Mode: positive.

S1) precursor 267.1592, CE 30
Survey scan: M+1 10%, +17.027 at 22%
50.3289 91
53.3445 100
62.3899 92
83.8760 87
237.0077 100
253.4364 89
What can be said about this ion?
Ion formula C15H23O4+; adduct and structure open. This scan alone may not settle the call. Much of the strong signal is not assigned to this ion. It comes off at 12.0 min.

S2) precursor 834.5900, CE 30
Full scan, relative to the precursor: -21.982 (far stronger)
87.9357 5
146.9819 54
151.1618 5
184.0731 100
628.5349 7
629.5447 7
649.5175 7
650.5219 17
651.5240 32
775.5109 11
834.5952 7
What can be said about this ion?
Tentative composition C46H84NNaO8P+. The selected precursor is its M+2 isotope peak. It comes off at 12.0 min.

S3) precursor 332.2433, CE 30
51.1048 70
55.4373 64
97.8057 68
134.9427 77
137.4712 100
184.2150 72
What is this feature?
Tentative composition C17H34NO5+. This scan alone may not settle the call. Much of the strong signal is not assigned to this ion. The spectrum may be mixed. It comes off at 12.0 min.

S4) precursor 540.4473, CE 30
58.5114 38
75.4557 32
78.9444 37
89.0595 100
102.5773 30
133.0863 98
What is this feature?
Tentative composition C28H62NO8+. It comes off at 12.1 min.
Structure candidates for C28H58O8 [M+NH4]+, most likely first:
- CCCCCCCCCCCCCCOCCOCCOCCOCCOCCOCCOCCO (0.26)
- none of these (0.74)

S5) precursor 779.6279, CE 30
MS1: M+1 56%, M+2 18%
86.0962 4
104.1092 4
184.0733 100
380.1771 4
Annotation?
C42H88N2O8P+; most likely C42H84NO8P as [M+NH4]+. No structure assigned. This scan alone may not settle the call. It comes off at 12.1 min.
Assigned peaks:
- 184.0733 = C5H15NO4P+
- 86.0962 = C5H12N+

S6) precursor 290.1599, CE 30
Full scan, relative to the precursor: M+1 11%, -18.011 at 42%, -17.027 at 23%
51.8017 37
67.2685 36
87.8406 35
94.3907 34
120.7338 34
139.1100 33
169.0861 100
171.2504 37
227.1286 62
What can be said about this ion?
Ion formula C13H24NO6+; adduct and structure open. This scan alone may not settle the call. Much of the strong signal is not assigned to this ion. It comes off at 12.1 min.

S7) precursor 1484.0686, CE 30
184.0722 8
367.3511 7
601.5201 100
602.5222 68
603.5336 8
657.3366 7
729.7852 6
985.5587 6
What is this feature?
Tentative composition C82H153N2O16P2+. Another ion of the same compound would help confirm this. Much of the strong signal is not assigned to this ion. It comes off at 12.1 min.

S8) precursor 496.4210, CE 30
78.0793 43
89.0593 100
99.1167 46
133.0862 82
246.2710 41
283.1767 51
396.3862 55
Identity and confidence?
C26H58NO7+; most likely C26H54O7 as [M+NH4]+. No structure assigned. This scan alone may not settle the call. The spectrum may be mixed. It comes off at 12.1 min.
Structure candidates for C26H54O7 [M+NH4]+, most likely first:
- 3,6,9,12,15,18-Hexaoxadotriacontan-1-ol, CCCCCCCCCCCCCCOCCOCCOCCOCCOCCOCCO (0.28)
- CCCCCCCCCCCCC(C)OCCOCCOCCOCCOCCOCCO (in silico) (0.05)
- none of these (0.67)
Assigned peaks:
- 99.1167 = C7H15+

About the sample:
Species: Caenorhabditis elegans
MS platform: Thermo Orbitrap ID-X Tribrid
This injection: material: whole worms (day 1 adults); time: day 1 adult; medium: NGM plates with OP50, 51 mM NaCl; method: positive mode lipidomics, C18; genotype: osm-8(dr170) mutant; chromatography: Reversed phase; Thermo Accucore Vanquish C18+ UHPLC (100 x 2.1mm, 1.5um)
Title: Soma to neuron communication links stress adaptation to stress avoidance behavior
